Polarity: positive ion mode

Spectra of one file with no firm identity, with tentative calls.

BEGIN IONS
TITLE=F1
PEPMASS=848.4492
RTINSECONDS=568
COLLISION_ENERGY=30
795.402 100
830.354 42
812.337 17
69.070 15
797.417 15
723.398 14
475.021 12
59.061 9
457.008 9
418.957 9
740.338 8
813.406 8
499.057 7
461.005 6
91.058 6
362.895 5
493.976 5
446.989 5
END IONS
Small ions: 69.070 C5H9+, 59.061 C2H7N2+. No confident formula. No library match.

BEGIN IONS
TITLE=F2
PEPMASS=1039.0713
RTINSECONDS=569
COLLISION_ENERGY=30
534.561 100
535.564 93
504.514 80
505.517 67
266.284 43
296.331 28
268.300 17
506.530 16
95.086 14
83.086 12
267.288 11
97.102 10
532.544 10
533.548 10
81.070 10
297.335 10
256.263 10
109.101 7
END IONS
Small ions: 109.101 C8H13+, 97.102 C7H13+, 95.086 C7H11+, 83.086 C6H11+, 81.070 C6H9+. No confident formula. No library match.

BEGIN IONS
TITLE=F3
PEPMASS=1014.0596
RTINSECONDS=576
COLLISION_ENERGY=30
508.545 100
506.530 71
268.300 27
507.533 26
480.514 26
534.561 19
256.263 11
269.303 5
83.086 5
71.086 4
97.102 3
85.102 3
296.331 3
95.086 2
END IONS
Tentative composition C68H135N2O2+. The selected precursor is its M+2 isotope peak.

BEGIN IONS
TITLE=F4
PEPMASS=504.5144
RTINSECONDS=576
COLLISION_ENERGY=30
504.514 100 C34H66NO+ precursor
266.284 57
95.086 17 C7H11+
69.071 16 C5H9+
81.070 14 C6H9+
83.086 13 C6H11+
57.071 10 C4H9+
67.055 10 C5H7+
55.055 9 C4H7+
109.101 9 C8H13+
97.102 9 C7H13+
256.263 9
71.086 8 C5H11+
85.102 6 C6H13+
123.117 4 C9H15+
111.117 4 C8H15+
56.056 3
137.133 3 C10H17+
END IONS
The ion is C34H66NO+. Confidence 0.98.

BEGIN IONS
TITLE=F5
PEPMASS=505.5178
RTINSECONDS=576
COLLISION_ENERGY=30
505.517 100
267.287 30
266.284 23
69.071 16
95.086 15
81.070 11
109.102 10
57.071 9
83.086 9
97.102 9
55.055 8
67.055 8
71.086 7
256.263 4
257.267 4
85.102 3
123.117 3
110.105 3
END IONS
C34H66NO+; most likely C34H65NO as [M+H]+. No structure assigned. The selected precursor is its M+1 isotope peak. Confidence 0.78.

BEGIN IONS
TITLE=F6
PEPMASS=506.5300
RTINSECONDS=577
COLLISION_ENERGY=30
506.530 100 C34H68NO+ precursor
268.300 44
57.071 10 C4H9+
83.086 8 C6H11+
69.071 8 C5H9+
71.086 8 C5H11+
256.264 6 C16H34NO+
97.102 5 C7H13+
55.055 5 C4H7+
85.102 5 C6H13+
95.086 3 C7H11+
111.117 2 C8H15+
81.070 2 C6H9+
109.102 2 C8H13+
239.237 2 C16H31O+
67.055 1
88.076 1
207.959 1
END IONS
The ion is C34H68NO+. Confidence 1.00.

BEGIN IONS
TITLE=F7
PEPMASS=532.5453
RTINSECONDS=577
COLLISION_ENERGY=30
532.545 100 C36H70NO+ precursor
266.284 23
69.071 14 C5H9+
268.300 13
294.315 13
95.086 12 C7H11+
83.086 12 C6H11+
57.071 10 C4H9+
97.102 10 C7H13+
81.070 9 C6H9+
55.055 8 C4H7+
109.102 6 C8H13+
71.086 6 C5H11+
67.055 5 C5H7+
85.102 4 C6H13+
111.117 4 C8H15+
123.117 3 C9H15+
284.294 3
END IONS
The ion is C36H70NO+. Confidence 0.92.
Chance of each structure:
  12-hydroxy-N-[(Z)-octadec-9-enyl]octadecanamide, CCCCCCCCC=CCCCCCCCCNC(=O)CCCCCCCCCCC(O)CCCCCC as [M+H-H2O]+ (0.15)
  N-[(9Z,12Z)-octadeca-9,12-dienyl]octadecanamide, CCCCCC=CCC=CCCCCCCCCNC(=O)CCCCCCCCCCCCCCCCC as [M+H]+ (0.12)
  N-(18-hydroxyoctadecyl)octadec-9-enamide, CCCCCCCCC=CCCCCCCCC(=O)NCCCCCCCCCCCCCCCCCCO as [M+H-H2O]+ (0.04)
  something else (0.69)

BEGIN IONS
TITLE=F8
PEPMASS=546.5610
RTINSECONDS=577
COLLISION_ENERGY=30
546.561 100 C37H72NO+ precursor
308.331 41
69.071 11 C5H9+
83.086 9 C6H11+
57.071 8 C4H9+
81.071 8 C6H9+
97.102 7 C7H13+
95.086 7 C7H11+
55.055 5 C4H7+
256.263 5
109.102 5 C8H13+
71.086 5 C5H11+
85.102 4 C6H13+
67.055 3 C5H7+
210.222 2 C14H28N+
142.159 2 C9H20N+
493.228 2
111.117 2 C8H15+
END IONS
Tentative composition C37H72NO+. Confidence 0.80.
